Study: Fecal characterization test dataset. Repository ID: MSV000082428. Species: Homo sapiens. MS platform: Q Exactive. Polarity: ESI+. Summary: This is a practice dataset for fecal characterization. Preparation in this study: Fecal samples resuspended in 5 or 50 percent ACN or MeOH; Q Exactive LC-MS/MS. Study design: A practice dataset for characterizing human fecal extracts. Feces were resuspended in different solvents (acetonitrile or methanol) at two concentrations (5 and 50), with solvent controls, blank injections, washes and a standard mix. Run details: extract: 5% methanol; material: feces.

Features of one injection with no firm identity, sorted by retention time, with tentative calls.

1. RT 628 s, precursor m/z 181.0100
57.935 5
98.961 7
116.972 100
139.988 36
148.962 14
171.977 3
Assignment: Likely inorganic or metal-containing ion. Confidence 0.80.

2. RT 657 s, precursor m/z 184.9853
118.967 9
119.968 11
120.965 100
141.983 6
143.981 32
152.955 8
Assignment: Likely inorganic or metal-containing ion. Confidence 0.80.

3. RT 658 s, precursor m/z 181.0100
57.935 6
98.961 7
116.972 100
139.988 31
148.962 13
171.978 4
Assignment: Likely inorganic or metal-containing ion. Confidence 0.80.

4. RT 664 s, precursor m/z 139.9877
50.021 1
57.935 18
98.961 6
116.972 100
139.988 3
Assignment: Likely inorganic or metal-containing ion. Confidence 0.80.

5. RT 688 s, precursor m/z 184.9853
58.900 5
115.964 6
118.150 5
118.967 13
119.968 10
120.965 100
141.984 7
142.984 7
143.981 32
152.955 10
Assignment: Likely inorganic or metal-containing ion. Confidence 0.80.

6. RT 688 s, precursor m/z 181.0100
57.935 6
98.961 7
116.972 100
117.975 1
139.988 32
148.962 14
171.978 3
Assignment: Likely inorganic or metal-containing ion. Confidence 0.80.

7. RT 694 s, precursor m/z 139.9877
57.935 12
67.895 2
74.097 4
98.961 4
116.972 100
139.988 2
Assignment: Likely inorganic or metal-containing ion. A better scan would help confirm this. Confidence 0.78.

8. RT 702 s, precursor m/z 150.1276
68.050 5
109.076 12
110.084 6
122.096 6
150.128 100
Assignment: Ion formula C10H16N+; adduct and structure open.

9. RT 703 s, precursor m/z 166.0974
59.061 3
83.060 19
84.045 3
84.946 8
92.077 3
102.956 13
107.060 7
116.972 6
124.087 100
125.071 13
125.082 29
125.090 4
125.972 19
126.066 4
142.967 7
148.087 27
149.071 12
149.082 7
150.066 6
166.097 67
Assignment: C8H12N3O+; most likely C8H11N3O as [M+H]+. No structure assigned. Confidence 0.86.
Ranked candidates for C8H11N3O [M+H]+: N-(2,5-dimethylpyrimidin-4-yl)acetamide, CC(=O)Nc1nc(C)ncc1C (in silico): 0.09; CC(=O)Nc1cnc(C)nc1C (in silico): 0.04; CC(=O)Nc1nc(C)cnc1C (in silico): 0.04; something else: 0.83
Fragment ions: m/z 166.097 precursor; m/z 150.066 C7H8N3O+ (loss of CH4); m/z 149.071 C8H9N2O+ (loss of NH3); m/z 148.087 C8H10N3+ (loss of H2O); m/z 125.071 C6H9N2O+ (loss of C2H3N); m/z 124.087 C6H10N3+ (loss of C2H2O); m/z 107.060 C6H7N2+ (loss of C2H5NO); m/z 83.060 C4H7N2+ (loss of C4H5NO)

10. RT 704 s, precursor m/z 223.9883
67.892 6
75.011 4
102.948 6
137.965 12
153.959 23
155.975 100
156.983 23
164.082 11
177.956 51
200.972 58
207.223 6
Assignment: Likely inorganic or metal-containing ion. Confidence 0.80.

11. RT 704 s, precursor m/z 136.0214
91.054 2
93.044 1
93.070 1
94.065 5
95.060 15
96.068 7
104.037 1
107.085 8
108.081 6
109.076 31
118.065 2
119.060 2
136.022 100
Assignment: Likely inorganic or metal-containing ion. A better scan would help confirm this. Confidence 0.77.

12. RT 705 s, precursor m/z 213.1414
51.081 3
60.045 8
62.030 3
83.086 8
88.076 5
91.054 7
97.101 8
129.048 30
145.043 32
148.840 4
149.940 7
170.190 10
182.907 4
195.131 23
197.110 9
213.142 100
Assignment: Mass differences fit H2O to 195.131. Fragments with one fitting formula: 97.101 C7H13+, 83.086 C6H11+.

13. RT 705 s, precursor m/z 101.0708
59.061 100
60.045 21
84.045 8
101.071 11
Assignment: C4H9N2O+; most likely C4H8N2O as [M+H]+. No structure assigned. Confidence 0.87.
Ranked candidates for C4H8N2O [M+H]+: N-(1-aminoethenyl)acetamide, C=C(N)NC(C)=O: 0.12; N-[(Z)-2-aminoethenyl]acetamide, CC(=O)NC=CN: 0.05; N'-(1-hydroxyethenyl)ethanimidamide, C=C(O)N=C(C)N: 0.04; something else: 0.79
Fragment ions: m/z 101.071 precursor; m/z 84.045 C4H6NO+ (loss of NH3); m/z 60.045 C2H6NO+ (loss of C2H3N); m/z 59.061 C2H7N2+ (loss of C2H2O)

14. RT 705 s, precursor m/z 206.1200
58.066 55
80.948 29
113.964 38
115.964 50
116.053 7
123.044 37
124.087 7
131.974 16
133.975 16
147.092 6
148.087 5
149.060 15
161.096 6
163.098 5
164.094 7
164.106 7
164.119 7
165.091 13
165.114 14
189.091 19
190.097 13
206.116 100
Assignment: Fragments with one fitting formula: 58.066 C3H8N+.

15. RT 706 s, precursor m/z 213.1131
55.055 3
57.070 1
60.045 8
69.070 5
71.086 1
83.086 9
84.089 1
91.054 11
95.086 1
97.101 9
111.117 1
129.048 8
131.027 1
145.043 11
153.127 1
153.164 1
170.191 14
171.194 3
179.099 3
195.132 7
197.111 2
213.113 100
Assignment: Ion formula C12H13N4+; adduct and structure open. Another ion of the same compound would help confirm this.

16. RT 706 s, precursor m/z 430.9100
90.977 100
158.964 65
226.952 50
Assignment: Likely inorganic or metal-containing ion. Confidence 0.80.

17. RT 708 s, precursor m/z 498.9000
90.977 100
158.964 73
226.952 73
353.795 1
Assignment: Probably not a sample metabolite as such: salt cluster ion, C7H3O10F6Na6+. Confidence 0.96.

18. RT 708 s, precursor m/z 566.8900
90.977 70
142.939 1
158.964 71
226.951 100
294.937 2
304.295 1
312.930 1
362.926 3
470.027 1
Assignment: Likely inorganic or metal-containing ion. Confidence 0.80.

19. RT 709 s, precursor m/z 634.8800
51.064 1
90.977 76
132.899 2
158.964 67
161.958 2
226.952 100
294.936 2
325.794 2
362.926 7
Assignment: Likely inorganic or metal-containing ion. Confidence 0.80.

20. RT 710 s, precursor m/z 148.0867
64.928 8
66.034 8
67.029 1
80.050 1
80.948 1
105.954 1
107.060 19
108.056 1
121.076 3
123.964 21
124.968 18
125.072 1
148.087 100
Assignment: Ion formula C8H10N3+; adduct and structure open. May be an in-source fragment.

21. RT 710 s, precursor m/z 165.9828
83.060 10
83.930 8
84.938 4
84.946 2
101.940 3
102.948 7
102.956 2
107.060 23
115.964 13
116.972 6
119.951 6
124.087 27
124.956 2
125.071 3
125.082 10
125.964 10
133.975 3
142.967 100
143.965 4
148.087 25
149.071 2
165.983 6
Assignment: Likely inorganic or metal-containing ion. Confidence 0.80.

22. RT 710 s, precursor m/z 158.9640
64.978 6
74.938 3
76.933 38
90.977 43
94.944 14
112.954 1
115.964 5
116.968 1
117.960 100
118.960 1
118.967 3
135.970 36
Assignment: Likely inorganic or metal-containing ion. Confidence 0.80.
